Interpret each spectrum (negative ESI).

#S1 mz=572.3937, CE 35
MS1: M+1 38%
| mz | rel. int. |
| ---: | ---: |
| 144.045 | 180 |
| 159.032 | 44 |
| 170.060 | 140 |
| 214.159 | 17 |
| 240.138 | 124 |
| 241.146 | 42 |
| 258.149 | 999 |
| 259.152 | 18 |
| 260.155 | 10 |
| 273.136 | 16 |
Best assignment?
Formula candidates: C34H54NO6-, score 0.66. Top candidate: [M-H]- of C34H55NO6. If C34H54NO6-: fragment formulas: 258.149 C16H20NO2-, 240.138 C16H18NO-, 170.060 C11H8NO-, 144.045 C9H6NO-. Observed at 1.9 min.

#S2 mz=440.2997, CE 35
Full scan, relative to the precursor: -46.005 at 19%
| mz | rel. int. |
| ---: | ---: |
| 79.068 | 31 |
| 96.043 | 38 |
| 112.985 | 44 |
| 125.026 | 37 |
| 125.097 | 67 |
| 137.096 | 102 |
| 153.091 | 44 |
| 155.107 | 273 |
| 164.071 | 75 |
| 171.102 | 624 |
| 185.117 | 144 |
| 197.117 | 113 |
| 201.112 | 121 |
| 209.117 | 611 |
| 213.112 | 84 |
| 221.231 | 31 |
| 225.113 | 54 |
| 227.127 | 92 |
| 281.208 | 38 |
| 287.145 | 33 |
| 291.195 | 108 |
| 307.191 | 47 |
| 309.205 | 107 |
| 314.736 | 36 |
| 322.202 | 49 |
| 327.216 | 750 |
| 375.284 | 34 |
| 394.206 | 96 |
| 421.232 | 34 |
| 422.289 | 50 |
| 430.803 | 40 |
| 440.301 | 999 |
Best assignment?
Formula candidates: C24H42NO6-, score 0.83. If C24H42NO6-: assigned ions: 422.289 C24H40NO5-, 327.216 C18H31O5-, 322.202 C18H28NO4-, 309.205 C18H29O4-, 307.191 C18H27O4-, 291.195 C18H27O3-, 227.127 C12H19O4-, 225.113 C12H17O4-, 213.112 C11H17O4-, 209.117 C12H17O3-, 201.112 C10H17O4-, 197.117 C11H17O3-, 185.117 C10H17O3-, 171.102 C9H15O3-, 164.071 C9H10NO2-, 155.107 C9H15O2-, 153.091 C9H13O2-, 137.096 C9H13O-, 125.097 C8H13O-. Observed at 1.7 min.

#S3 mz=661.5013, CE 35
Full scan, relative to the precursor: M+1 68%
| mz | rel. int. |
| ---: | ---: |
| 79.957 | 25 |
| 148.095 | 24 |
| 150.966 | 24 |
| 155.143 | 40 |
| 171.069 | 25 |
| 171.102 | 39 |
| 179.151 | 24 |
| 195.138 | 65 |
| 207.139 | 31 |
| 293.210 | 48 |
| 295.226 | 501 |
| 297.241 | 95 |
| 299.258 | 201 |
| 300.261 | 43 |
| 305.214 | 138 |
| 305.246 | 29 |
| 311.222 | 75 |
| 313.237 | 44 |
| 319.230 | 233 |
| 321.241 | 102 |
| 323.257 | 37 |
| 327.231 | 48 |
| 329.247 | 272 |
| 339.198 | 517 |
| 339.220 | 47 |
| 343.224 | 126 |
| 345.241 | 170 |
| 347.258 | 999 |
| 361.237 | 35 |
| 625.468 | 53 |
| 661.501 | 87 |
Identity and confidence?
Formula candidates: C40H69O7-, score 0.82; C35H69N2O9-, score 0.16. Top candidate: [M-H]- of C40H70O7. If C40H69O7-: fragments: 347.258 C22H35O3-, 345.241 C22H33O3-, 343.224 C22H31O3-, 339.198 C22H27O3-, 329.247 C22H33O2-, 327.231 C22H31O2-, 321.241 C20H33O3-, 319.230 C20H31O3-, 313.237 C18H33O4-, 311.222 C18H31O4-, 305.214 C19H29O3-, 299.258 C18H35O3-, 297.241 C18H33O3-, 295.226 C18H31O3-, 293.210 C18H29O3-, 195.138 C12H19O2-, 155.143 C10H19O-. Observed at 2.0 min.

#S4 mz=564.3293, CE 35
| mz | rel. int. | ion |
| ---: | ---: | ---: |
| 84.080 | 100 |  |
| 110.027 | 99 |  |
| 151.087 | 95 |  |
| 164.071 | 121 | C9H10NO2- |
| 267.195 | 309 | C16H27O3- |
| 270.213 | 110 |  |
| 279.232 | 999 | C18H31O2- |
| 294.213 | 134 |  |
| 328.308 | 100 |  |
| 428.315 | 501 | C20H47NO6P- (C7H4O3 lost) |
| 464.371 | 105 |  |
| 496.303 | 214 | C23H47NO8P- (C4H4O lost) |
| 504.309 | 560 | C25H47NO7P- (C2H4O2 lost) |
Annotation?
Likely the lipid LPC 18:2 (C26H50NO7P, [M+HCOO]-). The spectrum may be mixed. Observed at 2.3 min.

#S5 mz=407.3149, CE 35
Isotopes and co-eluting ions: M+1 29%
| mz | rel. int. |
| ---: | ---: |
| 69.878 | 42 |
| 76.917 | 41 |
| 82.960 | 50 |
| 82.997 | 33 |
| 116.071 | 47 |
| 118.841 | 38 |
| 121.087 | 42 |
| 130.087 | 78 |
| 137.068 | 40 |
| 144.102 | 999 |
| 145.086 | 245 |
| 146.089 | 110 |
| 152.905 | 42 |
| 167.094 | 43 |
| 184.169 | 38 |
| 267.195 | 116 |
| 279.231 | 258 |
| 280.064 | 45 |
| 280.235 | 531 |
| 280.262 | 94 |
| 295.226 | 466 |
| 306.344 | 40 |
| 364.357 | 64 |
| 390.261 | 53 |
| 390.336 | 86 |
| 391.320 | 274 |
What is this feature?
Best ion formula, uncertain: C25H43O4-. This ion alone may not settle the call. Much of the strong signal is not assigned to this ion. Observed at 2.6 min.

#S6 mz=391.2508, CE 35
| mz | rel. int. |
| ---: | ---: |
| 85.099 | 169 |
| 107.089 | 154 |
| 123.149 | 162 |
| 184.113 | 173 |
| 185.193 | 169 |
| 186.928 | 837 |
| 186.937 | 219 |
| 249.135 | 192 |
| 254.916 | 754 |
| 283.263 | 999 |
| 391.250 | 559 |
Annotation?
Best ion formula, uncertain: C20H39O5S-. This scan alone may not settle the call. Much of the strong signal is not assigned to this ion. Observed at 2.4 min.

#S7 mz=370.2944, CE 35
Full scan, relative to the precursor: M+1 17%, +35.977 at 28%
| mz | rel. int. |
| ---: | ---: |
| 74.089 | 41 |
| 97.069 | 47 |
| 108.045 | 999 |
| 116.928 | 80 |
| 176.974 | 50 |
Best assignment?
Formula candidates: C21H40NO4-, score 0.57. Top candidate: [M-H]- of C21H41NO4. Observed at 3.0 min.

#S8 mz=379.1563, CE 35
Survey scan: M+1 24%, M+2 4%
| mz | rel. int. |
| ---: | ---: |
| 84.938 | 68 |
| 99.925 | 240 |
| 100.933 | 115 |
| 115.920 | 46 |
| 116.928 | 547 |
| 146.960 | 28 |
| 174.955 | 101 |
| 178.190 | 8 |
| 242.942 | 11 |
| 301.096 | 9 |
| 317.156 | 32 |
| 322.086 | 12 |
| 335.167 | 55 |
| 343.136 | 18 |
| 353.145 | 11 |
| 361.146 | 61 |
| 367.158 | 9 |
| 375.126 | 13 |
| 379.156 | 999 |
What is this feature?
Reads as metal adduct ion. Observed at 2.6 min.

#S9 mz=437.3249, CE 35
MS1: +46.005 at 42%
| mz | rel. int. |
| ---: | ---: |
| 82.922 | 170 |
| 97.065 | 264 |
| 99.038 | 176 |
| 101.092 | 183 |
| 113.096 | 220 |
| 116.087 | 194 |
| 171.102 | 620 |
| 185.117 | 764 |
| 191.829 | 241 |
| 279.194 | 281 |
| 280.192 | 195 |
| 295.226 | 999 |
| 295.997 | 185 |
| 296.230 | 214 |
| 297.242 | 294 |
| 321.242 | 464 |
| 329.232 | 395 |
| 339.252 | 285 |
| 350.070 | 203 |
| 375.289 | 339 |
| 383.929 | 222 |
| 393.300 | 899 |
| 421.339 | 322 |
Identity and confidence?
Formula candidates: C26H45O5-, score 0.53. Top candidate: [M-H]- of C26H46O5. If C26H45O5-: peaks explained: 393.300 C24H41O4-, 375.289 C24H39O3-, 339.252 C20H35O4-, 329.232 C18H33O5-, 321.242 C20H33O3-, 297.242 C18H33O3-, 295.226 C18H31O3-, 279.194 C17H27O3-, 185.117 C10H17O3-, 171.102 C9H15O3-, 113.096 C7H13O-, 97.065 C6H9O-. Observed at 2.0 min.

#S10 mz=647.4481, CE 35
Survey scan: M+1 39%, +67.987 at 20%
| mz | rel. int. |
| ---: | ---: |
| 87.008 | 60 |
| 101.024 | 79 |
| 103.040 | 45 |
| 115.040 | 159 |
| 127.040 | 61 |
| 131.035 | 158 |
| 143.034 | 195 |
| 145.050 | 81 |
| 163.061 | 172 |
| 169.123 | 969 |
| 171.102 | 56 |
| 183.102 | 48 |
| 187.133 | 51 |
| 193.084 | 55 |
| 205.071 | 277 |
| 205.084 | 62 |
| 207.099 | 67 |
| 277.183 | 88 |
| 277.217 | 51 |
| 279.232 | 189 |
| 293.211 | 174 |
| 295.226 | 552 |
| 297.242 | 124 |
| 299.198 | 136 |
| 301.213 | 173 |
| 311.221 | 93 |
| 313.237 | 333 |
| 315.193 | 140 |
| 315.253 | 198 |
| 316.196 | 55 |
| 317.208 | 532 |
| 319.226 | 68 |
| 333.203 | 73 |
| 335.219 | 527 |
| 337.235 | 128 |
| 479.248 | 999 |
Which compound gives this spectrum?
No annotation. Observed at 1.8 min.

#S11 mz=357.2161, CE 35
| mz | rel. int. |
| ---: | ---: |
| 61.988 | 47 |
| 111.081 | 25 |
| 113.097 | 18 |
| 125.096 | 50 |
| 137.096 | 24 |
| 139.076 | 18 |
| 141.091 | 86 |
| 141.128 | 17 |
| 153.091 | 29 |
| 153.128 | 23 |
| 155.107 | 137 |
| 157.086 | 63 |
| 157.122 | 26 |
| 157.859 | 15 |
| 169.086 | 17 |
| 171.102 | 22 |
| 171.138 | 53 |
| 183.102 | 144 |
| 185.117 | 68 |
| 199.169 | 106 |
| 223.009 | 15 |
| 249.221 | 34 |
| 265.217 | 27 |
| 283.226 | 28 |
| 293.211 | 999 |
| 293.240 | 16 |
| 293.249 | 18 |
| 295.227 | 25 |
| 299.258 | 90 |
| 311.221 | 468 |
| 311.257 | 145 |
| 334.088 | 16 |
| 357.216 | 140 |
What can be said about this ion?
No annotation. The spectrum may be mixed. Observed at 2.0 min.

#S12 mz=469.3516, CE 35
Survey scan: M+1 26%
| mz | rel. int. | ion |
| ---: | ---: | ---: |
| 125.097 | 28 |  |
| 143.071 | 35 |  |
| 187.097 | 29 |  |
| 205.107 | 24 |  |
| 281.247 | 999 | C18H33O2- (C9H16O4 lost) |
| 469.351 | 128 | C27H49O6- (precursor) |
What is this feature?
Best ion formula, uncertain: C27H49O6-. Observed at 2.5 min.

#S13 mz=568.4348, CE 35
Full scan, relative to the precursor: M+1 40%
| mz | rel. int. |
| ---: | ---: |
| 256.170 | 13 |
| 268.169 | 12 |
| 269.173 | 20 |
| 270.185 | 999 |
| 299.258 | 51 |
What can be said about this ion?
Formula candidates: C36H58NO4-, score 0.71. Top candidate: [M-H]- of C36H59NO4. If C36H58NO4-: main product ions: 299.258 C18H35O3-, 270.185 C18H24NO-. Observed at 2.1 min.

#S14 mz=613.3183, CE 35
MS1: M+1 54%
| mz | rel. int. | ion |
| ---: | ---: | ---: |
| 112.985 | 999 | C2F3O2- |
| 130.129 | 57 |  |
| 187.097 | 68 | C9H15O4- |
| 189.892 | 55 |  |
| 207.993 | 58 |  |
| 268.833 | 62 |  |
| 499.326 | 301 |  |
| 567.285 | 74 |  |
Annotation?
Best ion formula, uncertain: C29H48F3O10-. This ion alone may not settle the call. Observed at 1.6 min.

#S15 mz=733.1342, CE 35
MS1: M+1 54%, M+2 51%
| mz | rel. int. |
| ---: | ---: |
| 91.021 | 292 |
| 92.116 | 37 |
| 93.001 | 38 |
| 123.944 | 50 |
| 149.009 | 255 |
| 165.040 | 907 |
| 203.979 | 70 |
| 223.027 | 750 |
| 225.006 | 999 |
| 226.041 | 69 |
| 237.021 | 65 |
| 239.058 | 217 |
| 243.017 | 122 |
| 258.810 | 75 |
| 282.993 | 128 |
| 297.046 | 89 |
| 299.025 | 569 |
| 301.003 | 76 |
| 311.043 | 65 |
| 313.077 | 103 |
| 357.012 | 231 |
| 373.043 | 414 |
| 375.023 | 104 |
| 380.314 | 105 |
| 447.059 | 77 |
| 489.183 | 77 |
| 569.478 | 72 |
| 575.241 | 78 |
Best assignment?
Formula candidates: C22H37O25S-, score 0.13. Observed at 2.4 min.

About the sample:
Source: Homo sapiens
Instrument: Obitrap ID-X Tribrid
This injection: method: HILIC, negative ESI, metabolomics; clinical group: deceased body donor; time: 872 days post-mortem; decomposition stage: Skeletonised; material: tibial bone
Dataset: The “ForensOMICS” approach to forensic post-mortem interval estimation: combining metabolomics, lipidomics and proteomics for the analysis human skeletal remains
